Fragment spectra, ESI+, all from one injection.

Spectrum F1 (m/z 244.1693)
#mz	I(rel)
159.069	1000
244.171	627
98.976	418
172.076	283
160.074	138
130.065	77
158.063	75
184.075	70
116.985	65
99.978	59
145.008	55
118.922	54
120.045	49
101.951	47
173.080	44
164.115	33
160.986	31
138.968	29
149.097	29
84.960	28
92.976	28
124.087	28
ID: Ion C16H22NO+, likely [M+H]+ of C16H21NO; structure open. A better scan would help confirm this. Estimated probability 0.78. Eluted at 301 s.
Peak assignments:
  244.171 C16H22NO+ (precursor)
  172.076 C11H10NO+
  159.069 C10H9NO+•
  130.065 C9H8N+
  120.045 C7H6NO+

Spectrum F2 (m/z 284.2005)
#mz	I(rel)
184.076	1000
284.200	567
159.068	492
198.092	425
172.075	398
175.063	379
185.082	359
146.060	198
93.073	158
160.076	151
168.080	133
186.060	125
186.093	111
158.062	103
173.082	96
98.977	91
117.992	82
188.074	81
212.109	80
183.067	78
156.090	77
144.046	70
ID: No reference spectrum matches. Tentative formulas, best first: C19H26NO+ 0.89. Top candidate: [M+H]+ of C19H25NO. Assuming C19H26NO+: peaks explained: 212.109 C14H14NO+, 198.092 C13H12NO+, 186.093 C12H12NO+, 184.076 C12H10NO+, 172.075 C11H10NO+, 160.076 C10H10NO+, 146.060 C9H8NO+. Eluted at 359 s.

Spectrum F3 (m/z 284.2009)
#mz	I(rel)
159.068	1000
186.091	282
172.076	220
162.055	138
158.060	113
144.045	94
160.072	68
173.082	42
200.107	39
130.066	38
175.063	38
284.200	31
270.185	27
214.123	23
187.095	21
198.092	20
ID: Ion C19H26NO+, likely [M+H]+ of C19H25NO; structure open. Likely class: Quinolines and derivatives. Estimated probability 0.86. Eluted at 333 s.
Candidates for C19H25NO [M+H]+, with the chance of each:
  0.10 CCCCCCCC=CCc1cc(=O)c2ccccc2[nH]1 (in silico)
  0.90 other
Peak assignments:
  284.200 C19H26NO+ (precursor)
  186.091 C12H12NO+
  172.076 C11H10NO+
  159.068 C10H9NO+•
  158.060 C10H8NO+
  144.045 C9H6NO+

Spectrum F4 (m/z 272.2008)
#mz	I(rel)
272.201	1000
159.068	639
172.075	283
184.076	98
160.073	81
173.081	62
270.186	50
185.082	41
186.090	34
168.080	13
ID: Tentatively 2-Nonylquinolin-4(1h)-One, CCCCCCCCCc1cc(=O)c2ccccc2[nH]1 (C18H25NO, [M+H]+). Likely class: Quinolines and derivatives. Estimated probability 0.65. Eluted at 335 s.
Candidates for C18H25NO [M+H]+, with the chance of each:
  0.65 2-Nonylquinolin-4(1h)-One, CCCCCCCCCc1cc(=O)c2ccccc2[nH]1
  0.04 3-methyl-2-octyl-1H-quinolin-4-one, CCCCCCCCc1[nH]c2ccccc2c(=O)c1C
  0.31 other
Peak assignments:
  272.201 C18H26NO+ (precursor)
  172.075 C11H10NO+
  159.068 C10H9NO+•

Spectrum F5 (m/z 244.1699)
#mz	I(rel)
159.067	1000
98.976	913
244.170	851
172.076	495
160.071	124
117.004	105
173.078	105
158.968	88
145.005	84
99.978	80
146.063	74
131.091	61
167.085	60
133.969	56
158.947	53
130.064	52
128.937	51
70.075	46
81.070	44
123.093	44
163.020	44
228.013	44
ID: Ion C16H22NO+, likely [M+H]+ of C16H21NO; structure open. Eluted at 302 s.

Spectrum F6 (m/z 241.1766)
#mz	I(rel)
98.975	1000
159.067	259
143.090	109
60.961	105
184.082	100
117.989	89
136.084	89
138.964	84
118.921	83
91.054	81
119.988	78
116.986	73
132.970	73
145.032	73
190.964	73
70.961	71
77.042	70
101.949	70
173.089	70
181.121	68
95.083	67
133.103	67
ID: Best ion formula, uncertain: C12H26NaO3+. This ion alone may not settle the call. Some main peaks are unassigned, so the spectrum may be mixed. Eluted at 311 s.

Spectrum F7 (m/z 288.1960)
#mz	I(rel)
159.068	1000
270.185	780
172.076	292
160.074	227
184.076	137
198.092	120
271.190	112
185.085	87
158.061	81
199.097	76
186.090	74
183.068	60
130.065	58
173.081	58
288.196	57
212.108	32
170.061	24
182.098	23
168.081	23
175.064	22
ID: The ion is C18H26NO2+. A better scan would help confirm this. Estimated probability 0.93. Eluted at 268 s.
Peak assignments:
  288.196 C18H26NO2+ (precursor)
  270.185 C18H24NO+
  172.076 C11H10NO+
  159.068 C10H9NO+•
  158.061 C10H8NO+
  130.065 C9H8N+

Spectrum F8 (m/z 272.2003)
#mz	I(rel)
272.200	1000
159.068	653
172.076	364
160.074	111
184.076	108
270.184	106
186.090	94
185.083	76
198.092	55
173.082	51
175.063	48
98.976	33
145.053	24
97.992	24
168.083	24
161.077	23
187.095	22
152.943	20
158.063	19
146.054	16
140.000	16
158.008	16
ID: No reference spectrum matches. Tentative formulas, best first: C18H26NO+ 0.72. Top candidate: [M+H]+ of C18H25NO. Eluted at 334 s.

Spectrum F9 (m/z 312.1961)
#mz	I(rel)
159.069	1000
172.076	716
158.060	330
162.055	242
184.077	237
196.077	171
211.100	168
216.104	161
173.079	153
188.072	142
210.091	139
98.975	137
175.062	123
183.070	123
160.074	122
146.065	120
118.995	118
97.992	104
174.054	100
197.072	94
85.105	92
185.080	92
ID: Ion C20H26NO2+, likely [M+H]+ of C20H25NO2; structure open. Estimated probability 0.84. Eluted at 350 s.
Candidates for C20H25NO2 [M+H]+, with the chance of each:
  0.27 CJ-13, CC(C)=CCCC(C)=CC(O)c1cc(=O)c2ccccc2n1C
  0.04 COn1c(CC=C(C)CCC=C(C)C)cc(=O)c2ccccc21 (in silico)
  0.03 CCCC=CCC=CCCCc1cc(O)c2ccccc2[n+]1[O-] (in silico)
  0.66 other
Peak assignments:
  216.104 C13H14NO2+
  211.100 C14H13NO+•
  210.091 C14H12NO+
  196.077 C13H10NO+
  188.072 C11H10NO2+
  184.077 C12H10NO+
  175.062 C10H9NO2+•
  172.076 C11H10NO+
  162.055 C9H8NO2+
  159.069 C10H9NO+•
  158.060 C10H8NO+

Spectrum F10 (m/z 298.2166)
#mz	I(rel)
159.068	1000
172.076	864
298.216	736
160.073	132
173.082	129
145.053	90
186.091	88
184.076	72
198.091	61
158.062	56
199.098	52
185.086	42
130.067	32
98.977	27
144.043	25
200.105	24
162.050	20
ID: [M+H]+ of C20H27NO; a weak lead is CCCCCCCCC=CCc1cc(=O)c2ccccc2[nH]1 or something close to it. Likely class: Quinolines and derivatives. Estimated probability 0.53. Eluted at 357 s.
Candidates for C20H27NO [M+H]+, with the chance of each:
  0.53 CCCCCCCCC=CCc1cc(=O)c2ccccc2[nH]1
  0.06 2-[(E)-dec-1-enyl]-1-methylquinolin-4-one, CCCCCCCCC=Cc1cc(=O)c2ccccc2n1C
  0.04 2-octyl-1-prop-1-enylquinolin-4-one, CC=Cn1c(CCCCCCCC)cc(=O)c2ccccc21
  0.37 other
Peak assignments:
  298.216 C20H28NO+ (precursor)
  198.091 C13H12NO+
  186.091 C12H12NO+
  184.076 C12H10NO+
  172.076 C11H10NO+
  159.068 C10H9NO+•

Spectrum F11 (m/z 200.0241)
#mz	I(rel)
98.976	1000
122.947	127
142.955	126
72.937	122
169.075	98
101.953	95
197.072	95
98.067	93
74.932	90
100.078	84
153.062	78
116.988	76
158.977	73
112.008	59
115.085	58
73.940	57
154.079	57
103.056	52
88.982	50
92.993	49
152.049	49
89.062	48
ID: Likely inorganic or metal-containing ion. A better scan would help confirm this. Estimated probability 0.78. Eluted at 332 s.

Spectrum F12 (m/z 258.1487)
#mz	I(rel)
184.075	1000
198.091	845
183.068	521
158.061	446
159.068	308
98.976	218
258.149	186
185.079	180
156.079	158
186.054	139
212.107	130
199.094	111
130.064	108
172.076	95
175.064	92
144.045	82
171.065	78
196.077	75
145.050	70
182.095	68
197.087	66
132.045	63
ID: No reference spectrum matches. Tentative formulas, best first: C16H20NO2+ 0.93. Top candidate: [M+H]+ of C16H19NO2. Assuming C16H20NO2+: main product ions: 212.107 C14H14NO+, 198.091 C13H12NO+, 196.077 C13H10NO+, 184.075 C12H10NO+, 172.076 C11H10NO+, 158.061 C10H8NO+, 144.045 C9H6NO+, 132.045 C8H6NO+. Mass differences fit C2H6O to 212.107. Eluted at 273 s.

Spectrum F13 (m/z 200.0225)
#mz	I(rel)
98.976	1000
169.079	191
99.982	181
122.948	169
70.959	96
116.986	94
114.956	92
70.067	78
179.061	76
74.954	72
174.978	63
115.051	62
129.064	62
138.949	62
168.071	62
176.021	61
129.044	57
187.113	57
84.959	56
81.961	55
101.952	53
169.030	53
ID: Likely inorganic or metal-containing ion. A better scan would help confirm this. Estimated probability 0.78. Eluted at 340 s.

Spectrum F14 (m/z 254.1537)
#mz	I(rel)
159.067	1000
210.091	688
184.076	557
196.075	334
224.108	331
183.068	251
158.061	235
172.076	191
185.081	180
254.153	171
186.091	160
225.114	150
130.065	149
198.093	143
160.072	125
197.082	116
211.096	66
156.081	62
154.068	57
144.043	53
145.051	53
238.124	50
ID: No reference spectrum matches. Tentative formulas, best first: C17H20NO+ 0.92. Top candidate: [M+H]+ of C17H19NO. Assuming C17H20NO+: main product ions: 238.124 C16H16NO+, 224.108 C15H14NO+, 210.091 C14H12NO+, 196.075 C13H10NO+, 186.091 C12H12NO+, 184.076 C12H10NO+, 172.076 C11H10NO+, 158.061 C10H8NO+, 156.081 C11H10N+, 130.065 C9H8N+. Mass differences fit C5H8 to 186.091. Eluted at 283 s.

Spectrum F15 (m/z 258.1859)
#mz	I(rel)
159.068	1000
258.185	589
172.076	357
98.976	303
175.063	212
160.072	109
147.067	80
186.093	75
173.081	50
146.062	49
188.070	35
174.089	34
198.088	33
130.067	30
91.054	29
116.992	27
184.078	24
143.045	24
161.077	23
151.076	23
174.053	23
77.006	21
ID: Ion C17H24NO+, likely [M+H]+ of C17H23NO; structure open. A better scan would help confirm this. Estimated probability 0.75. Eluted at 307 s.
Peak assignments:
  258.185 C17H24NO+ (precursor)
  186.093 C12H12NO+
  172.076 C11H10NO+
  159.068 C10H9NO+•

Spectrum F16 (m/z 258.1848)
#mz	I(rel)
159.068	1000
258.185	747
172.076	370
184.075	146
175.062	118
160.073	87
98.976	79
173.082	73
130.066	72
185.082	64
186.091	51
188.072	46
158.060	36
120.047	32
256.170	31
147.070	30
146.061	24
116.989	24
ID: Tentatively 2-n-octyl-4-hydroxyquinoline, CCCCCCCCc1cc(=O)c2ccccc2[nH]1 (C17H23NO, [M+H]+). Likely class: Quinolines and derivatives. Estimated probability 0.63. Eluted at 312 s.
Candidates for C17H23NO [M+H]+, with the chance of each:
  0.63 2-n-octyl-4-hydroxyquinoline, CCCCCCCCc1cc(=O)c2ccccc2[nH]1
  0.05 2-(6-methylheptyl)-1H-quinolin-4-one, CC(C)CCCCCc1cc(=O)c2ccccc2[nH]1
  0.04 2-(4-methylheptyl)-1H-quinolin-4-one, CCCC(C)CCCc1cc(=O)c2ccccc2[nH]1
  0.28 other
Peak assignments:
  258.185 C17H24NO+ (precursor)
  186.091 C12H12NO+
  172.076 C11H10NO+
  159.068 C10H9NO+•
  130.066 C9H8N+

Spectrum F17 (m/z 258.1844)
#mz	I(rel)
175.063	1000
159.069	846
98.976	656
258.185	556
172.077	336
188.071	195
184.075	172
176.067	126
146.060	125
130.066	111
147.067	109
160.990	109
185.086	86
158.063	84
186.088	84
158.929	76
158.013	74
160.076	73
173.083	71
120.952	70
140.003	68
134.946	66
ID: Ion C17H24NO+, likely [M+H]+ of C17H23NO; structure open. Some main peaks are unassigned, so the spectrum may be mixed. Eluted at 314 s.

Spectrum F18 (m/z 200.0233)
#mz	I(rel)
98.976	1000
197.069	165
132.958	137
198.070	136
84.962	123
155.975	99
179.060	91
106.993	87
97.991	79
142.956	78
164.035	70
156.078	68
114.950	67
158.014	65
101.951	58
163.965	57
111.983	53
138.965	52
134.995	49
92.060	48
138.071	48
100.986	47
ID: Likely inorganic or metal-containing ion. A better scan would help confirm this. Estimated probability 0.78. Eluted at 345 s.

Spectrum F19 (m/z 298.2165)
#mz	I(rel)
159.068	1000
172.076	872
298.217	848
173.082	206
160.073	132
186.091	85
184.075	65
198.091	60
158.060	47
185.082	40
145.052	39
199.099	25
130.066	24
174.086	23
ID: [M+H]+ of C20H27NO; a weak lead is CCCCCCCCC=CCc1cc(=O)c2ccccc2[nH]1 or something close to it. Likely class: Quinolines and derivatives. Estimated probability 0.53. Eluted at 356 s.
Candidates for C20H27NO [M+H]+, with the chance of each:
  0.53 CCCCCCCCC=CCc1cc(=O)c2ccccc2[nH]1
  0.06 2-[(E)-dec-1-enyl]-1-methylquinolin-4-one, CCCCCCCCC=Cc1cc(=O)c2ccccc2n1C
  0.04 2-octyl-1-prop-1-enylquinolin-4-one, CC=Cn1c(CCCCCCCC)cc(=O)c2ccccc21
  0.37 other
Peak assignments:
  298.217 C20H28NO+ (precursor)
  198.091 C13H12NO+
  186.091 C12H12NO+
  184.075 C12H10NO+
  172.076 C11H10NO+
  159.068 C10H9NO+•
  158.060 C10H8NO+

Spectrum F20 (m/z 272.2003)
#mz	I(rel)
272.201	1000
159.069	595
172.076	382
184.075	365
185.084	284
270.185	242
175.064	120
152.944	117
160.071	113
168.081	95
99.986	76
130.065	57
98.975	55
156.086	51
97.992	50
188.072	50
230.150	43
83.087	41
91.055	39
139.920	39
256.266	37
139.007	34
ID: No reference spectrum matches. No confident formula. Low-mass fragments fit 91.055 C7H7+, 83.087 C6H11+. Eluted at 358 s.

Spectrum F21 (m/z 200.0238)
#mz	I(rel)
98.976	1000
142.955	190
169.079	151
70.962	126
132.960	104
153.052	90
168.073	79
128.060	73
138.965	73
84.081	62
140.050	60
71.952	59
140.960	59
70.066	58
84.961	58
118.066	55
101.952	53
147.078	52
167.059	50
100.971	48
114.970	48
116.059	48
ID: Likely inorganic or metal-containing ion. Estimated probability 0.80. Eluted at 334 s.

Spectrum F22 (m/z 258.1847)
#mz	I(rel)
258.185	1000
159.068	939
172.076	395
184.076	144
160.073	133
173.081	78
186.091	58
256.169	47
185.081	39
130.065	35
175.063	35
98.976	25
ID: Tentatively 2-n-octyl-4-hydroxyquinoline, CCCCCCCCc1cc(=O)c2ccccc2[nH]1 (C17H23NO, [M+H]+). Likely class: Quinolines and derivatives. Estimated probability 0.64. Eluted at 310 s.
Candidates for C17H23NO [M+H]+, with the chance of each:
  0.64 2-n-octyl-4-hydroxyquinoline, CCCCCCCCc1cc(=O)c2ccccc2[nH]1
  0.05 2-(6-methylheptyl)-1H-quinolin-4-one, CC(C)CCCCCc1cc(=O)c2ccccc2[nH]1
  0.04 2-(4-methylheptyl)-1H-quinolin-4-one, CCCC(C)CCCc1cc(=O)c2ccccc2[nH]1
  0.27 other
Peak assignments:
  258.185 C17H24NO+ (precursor)
  186.091 C12H12NO+
  172.076 C11H10NO+
  159.068 C10H9NO+•

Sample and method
Sample origin: Pseudomonas aeruginosa
Mass spectrometer: maXis
Method: Bruker maXis LC-MS/MS
Strain: PA14
Title: MIMB Feature Based Molecular Networking for Metabolite Annotation Sample Data
Keywords: Pseudomonas aeruginosa
